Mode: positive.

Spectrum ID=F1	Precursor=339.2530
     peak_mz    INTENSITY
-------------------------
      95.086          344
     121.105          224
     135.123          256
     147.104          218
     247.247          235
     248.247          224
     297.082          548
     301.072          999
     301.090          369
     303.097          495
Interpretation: Tentative composition C20H35O4+. RT = 8.0 min

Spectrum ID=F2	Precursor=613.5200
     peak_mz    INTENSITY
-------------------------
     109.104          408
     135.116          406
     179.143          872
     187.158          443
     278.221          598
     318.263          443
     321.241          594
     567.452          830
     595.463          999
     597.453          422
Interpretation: Tentative composition C40H69O4+. RT = 7.8 min

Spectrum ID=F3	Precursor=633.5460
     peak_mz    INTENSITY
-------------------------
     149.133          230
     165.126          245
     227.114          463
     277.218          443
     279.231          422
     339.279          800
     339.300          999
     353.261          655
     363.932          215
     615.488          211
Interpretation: Tentative composition C40H73O5+. RT = 8.1 min

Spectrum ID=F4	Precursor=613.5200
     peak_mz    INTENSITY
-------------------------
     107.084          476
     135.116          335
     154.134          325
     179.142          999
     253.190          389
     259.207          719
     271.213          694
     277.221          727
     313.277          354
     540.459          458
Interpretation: Tentative composition C40H69O4+. A better scan would help confirm this. RT = 7.8 min

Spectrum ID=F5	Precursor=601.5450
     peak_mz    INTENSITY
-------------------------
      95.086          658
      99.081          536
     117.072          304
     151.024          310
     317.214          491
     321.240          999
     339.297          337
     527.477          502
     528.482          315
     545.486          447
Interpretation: Unknown. RT = 8.0 min

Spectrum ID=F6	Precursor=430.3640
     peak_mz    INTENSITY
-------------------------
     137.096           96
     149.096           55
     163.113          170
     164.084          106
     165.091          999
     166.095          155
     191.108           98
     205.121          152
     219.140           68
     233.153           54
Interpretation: Candidate ion formulas, none certain: C23H48N3O4+ (score 0.11, explains 73%). RT = 7.9 min

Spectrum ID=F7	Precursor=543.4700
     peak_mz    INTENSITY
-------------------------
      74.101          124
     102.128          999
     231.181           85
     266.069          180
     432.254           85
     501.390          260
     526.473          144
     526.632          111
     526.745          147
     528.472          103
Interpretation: Unknown. RT = 7.9 min

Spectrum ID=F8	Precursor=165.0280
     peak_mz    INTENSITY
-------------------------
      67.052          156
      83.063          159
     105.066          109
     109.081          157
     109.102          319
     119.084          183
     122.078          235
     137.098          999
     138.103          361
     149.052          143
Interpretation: Precursor loses H3PO4 to 67.052. RT = 8.0 min

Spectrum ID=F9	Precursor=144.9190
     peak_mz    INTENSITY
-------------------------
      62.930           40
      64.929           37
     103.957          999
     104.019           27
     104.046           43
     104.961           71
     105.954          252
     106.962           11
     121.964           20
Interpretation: Reads as inorganic or metal-containing ion. Confidence 0.80. RT = 8.0 min

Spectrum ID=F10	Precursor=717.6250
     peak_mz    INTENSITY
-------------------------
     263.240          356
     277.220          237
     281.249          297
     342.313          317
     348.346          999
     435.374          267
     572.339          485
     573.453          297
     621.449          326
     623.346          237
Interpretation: Tentative composition C42H85O8+. RT = 8.0 min

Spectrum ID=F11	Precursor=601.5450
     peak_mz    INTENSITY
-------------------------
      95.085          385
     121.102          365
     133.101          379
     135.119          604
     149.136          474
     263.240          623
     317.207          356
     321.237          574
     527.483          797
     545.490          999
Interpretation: Unassigned. RT = 8.0 min

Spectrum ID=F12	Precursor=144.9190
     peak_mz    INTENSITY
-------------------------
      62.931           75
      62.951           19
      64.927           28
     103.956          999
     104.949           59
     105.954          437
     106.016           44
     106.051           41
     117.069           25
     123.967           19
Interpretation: Reads as inorganic or metal-containing ion. Confidence 0.80. RT = 8.0 min

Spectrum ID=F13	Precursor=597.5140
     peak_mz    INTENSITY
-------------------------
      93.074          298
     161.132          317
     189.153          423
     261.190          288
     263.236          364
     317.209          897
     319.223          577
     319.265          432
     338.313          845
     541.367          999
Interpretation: No confident match or formula. RT = 7.8 min

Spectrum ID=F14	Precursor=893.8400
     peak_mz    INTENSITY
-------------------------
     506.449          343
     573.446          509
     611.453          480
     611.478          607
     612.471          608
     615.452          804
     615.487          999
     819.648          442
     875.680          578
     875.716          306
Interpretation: Unknown. RT = 7.9 min

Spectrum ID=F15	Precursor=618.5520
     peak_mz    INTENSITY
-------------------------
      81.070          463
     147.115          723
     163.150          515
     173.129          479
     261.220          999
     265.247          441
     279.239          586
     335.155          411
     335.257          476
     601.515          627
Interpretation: Unassigned. RT = 8.1 min

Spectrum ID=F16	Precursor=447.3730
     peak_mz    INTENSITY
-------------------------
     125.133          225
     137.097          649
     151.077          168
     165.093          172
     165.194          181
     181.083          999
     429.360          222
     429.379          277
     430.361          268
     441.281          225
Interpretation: Unassigned. RT = 7.8 min

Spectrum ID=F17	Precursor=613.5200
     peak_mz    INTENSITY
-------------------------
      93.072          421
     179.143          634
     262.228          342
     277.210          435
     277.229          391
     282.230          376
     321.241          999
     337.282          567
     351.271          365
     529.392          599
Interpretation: Tentative composition C40H69O4+. A better scan would help confirm this. RT = 7.8 min

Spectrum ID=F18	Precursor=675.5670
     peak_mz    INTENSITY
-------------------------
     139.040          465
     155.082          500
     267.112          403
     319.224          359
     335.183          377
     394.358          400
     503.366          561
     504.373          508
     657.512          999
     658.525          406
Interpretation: Unknown. RT = 8.0 min

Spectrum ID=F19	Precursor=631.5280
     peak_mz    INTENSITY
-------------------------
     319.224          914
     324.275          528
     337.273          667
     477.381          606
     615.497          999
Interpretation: Tentative composition C40H71O5+. A better scan would help confirm this. RT = 7.8 min

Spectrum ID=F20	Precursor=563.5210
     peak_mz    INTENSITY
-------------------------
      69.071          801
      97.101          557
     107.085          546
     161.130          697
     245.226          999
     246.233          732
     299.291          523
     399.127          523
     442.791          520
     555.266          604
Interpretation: No annotation. RT = 7.9 min

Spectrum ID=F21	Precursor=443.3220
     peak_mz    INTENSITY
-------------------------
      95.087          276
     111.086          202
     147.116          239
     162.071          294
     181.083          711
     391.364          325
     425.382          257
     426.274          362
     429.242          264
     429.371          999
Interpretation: No annotation. RT = 7.9 min

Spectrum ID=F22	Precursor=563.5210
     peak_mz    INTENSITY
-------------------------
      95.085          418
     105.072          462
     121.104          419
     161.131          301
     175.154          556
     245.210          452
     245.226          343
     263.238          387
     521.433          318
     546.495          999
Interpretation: Precursor loses NH3 to 546.495. RT = 8.0 min

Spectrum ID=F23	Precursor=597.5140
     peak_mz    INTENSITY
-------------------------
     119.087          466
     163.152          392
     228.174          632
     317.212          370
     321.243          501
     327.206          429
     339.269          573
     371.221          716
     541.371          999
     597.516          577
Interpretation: Not annotated. RT = 7.8 min

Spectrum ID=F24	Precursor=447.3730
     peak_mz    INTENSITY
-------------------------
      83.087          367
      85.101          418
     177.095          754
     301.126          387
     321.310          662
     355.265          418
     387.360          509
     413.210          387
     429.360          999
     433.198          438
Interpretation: No annotation. RT = 7.8 min

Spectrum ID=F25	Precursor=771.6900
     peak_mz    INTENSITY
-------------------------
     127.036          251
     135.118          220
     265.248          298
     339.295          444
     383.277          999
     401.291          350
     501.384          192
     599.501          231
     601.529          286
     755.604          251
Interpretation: Unassigned. RT = 7.9 min

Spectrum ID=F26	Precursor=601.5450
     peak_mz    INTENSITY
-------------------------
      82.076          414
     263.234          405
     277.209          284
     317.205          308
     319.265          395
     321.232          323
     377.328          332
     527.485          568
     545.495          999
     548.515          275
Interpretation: Not annotated. RT = 8.0 min

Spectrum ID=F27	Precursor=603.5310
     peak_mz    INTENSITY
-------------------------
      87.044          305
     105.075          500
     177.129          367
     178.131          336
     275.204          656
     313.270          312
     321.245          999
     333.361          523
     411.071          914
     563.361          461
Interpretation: No confident match or formula. RT = 7.9 min

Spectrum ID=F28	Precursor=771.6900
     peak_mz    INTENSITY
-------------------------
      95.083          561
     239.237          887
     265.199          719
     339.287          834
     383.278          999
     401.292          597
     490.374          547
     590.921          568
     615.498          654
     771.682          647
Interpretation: Unknown. RT = 7.9 min

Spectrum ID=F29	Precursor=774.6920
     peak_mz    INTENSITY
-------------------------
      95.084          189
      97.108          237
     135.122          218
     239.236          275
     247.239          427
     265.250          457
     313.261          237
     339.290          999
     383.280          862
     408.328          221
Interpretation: No annotation. RT = 7.9 min

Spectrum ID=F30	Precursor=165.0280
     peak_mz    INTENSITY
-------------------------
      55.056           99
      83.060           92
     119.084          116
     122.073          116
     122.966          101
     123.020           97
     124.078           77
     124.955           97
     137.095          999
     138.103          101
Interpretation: No annotation. RT = 8.0 min

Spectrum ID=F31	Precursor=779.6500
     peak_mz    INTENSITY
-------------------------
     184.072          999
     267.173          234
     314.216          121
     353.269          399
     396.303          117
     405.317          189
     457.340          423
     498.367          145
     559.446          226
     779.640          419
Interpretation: Not annotated. RT = 7.8 min

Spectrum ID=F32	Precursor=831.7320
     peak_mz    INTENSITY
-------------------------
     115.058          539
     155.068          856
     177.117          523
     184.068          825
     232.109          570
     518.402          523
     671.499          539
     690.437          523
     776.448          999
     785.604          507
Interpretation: Tentative composition C48H100N2O6P+. RT = 8.1 min

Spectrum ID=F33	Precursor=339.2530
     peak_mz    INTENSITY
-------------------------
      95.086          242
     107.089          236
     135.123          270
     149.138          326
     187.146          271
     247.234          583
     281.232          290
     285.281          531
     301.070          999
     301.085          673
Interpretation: No confident match or formula. RT = 8.0 min

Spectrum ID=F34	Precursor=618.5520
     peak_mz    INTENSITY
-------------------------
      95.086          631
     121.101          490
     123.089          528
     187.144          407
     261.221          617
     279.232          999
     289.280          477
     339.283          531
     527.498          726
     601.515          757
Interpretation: No annotation. RT = 8.1 min

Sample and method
Acquired on: Xevo TQ MS
This injection: run type: blank
Title: L psaliote H35 pure compared on three substrates
